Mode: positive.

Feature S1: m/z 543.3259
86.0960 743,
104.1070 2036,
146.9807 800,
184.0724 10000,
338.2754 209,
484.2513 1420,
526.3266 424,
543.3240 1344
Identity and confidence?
Neutral losses: C3H9N to 484.2513. Small ions: 104.1070 C5H14NO+, 86.0960 C5H12N+. Possible markers: 104.1070 (choline).

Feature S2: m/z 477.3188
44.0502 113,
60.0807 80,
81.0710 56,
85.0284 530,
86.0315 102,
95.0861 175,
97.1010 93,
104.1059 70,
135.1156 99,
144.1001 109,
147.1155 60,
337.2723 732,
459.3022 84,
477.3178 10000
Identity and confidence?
Small ions: 97.1010 C7H13+, 85.0284 C4H5O2+, 60.0807 C3H10N+. Possible markers: 85.0284 (the acylcarnitine marker).

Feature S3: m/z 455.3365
83.0858 7344 C6H11+,
109.1017 4424 C8H13+,
125.0601 5142 C7H9O2+,
149.1304 5513,
151.1105 4307 C10H15O+,
245.2253 4888 C18H29+,
251.2004 4475 C16H27O2+,
263.2336 6748,
267.1953 4590 C16H27O3+,
277.2168 5566,
287.1986 10000,
401.3055 6431 C26H41O3+ (loss of 3 H2O),
419.3159 5972 C26H43O4+ (loss of 2 H2O),
437.3266 5420 C26H45O5+ (loss of H2O)
What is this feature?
Best ion formula, uncertain: C26H47O6+.

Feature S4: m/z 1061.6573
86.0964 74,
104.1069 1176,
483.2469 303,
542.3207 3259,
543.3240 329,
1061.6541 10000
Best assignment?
Best ion formula, uncertain: C52H100N2NaO14P2+.

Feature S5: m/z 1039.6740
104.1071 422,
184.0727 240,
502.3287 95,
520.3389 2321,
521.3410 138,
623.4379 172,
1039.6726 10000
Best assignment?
Best ion formula, uncertain: C52H101N2O14P2+.

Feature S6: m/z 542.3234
86.0968 922 C5H12N+,
104.1074 10000 C5H14NO+,
146.9818 486 C2H5NaO4P+,
483.2482 8018 C23H41NaO7P+ (loss of C3H9N),
484.2510 576,
542.3221 5942 C26H50NNaO7P+ (precursor)
Which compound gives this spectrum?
C26H50NNaO7P+; most likely C26H50NO7P as [M+Na]+. No structure assigned. Class: Glycerophospholipids.

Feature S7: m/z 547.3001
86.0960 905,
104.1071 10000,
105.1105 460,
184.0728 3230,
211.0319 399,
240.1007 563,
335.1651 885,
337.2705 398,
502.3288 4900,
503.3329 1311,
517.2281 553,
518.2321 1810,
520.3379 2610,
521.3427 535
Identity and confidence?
Small ions: 104.1071 C5H14NO+, 86.0960 C5H12N+. Possible markers: 104.1071 (choline).

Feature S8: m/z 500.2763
120.9658 608,
145.9973 295,
337.2717 616,
439.2199 1467 C21H37NaO6P+ (loss of C2H7NO),
457.2317 10000 C21H39NaO7P+ (loss of C2H5N),
458.2341 643,
500.2730 3718 C23H44NNaO7P+ (precursor)
Identity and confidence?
A weak lead: LPE 18:2, C23H44NO7P, [M+Na]+.

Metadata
Source: Homo sapiens
Mass spectrometer: 6545 Q-TOF LC/MS
Data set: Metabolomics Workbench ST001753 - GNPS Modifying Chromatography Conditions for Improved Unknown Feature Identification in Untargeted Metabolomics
